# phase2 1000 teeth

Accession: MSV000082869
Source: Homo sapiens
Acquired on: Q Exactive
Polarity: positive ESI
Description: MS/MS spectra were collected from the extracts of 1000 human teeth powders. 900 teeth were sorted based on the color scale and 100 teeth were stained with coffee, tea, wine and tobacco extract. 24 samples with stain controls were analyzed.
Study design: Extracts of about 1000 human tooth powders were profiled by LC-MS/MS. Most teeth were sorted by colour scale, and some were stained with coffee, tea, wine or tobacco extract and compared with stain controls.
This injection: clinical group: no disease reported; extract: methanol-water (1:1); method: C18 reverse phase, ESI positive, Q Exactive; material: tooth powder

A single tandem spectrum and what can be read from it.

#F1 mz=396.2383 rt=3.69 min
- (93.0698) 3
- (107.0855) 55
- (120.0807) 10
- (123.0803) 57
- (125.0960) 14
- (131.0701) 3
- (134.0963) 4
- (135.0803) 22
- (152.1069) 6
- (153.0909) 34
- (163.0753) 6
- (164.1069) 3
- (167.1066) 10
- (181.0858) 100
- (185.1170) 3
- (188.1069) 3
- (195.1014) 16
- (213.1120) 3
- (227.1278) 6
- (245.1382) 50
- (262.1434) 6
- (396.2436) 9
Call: Ion formula probably C21H34NO6+. Estimated probability 0.90.
Peak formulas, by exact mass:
107.0855 C8H11+
120.0807 C8H10N+
123.0803 C8H11O+
125.0960 C8H13O+
134.0963 C9H12N+
135.0803 C9H11O+
152.1069 C9H14NO+
153.0909 C9H13O2+
163.0753 C10H11O2+
167.1066 C10H15O2+
181.0858 C10H13O3+
195.1014 C11H15O3+
227.1278 C12H19O4+
245.1382 C12H21O5+
262.1434 C15H20NO3+
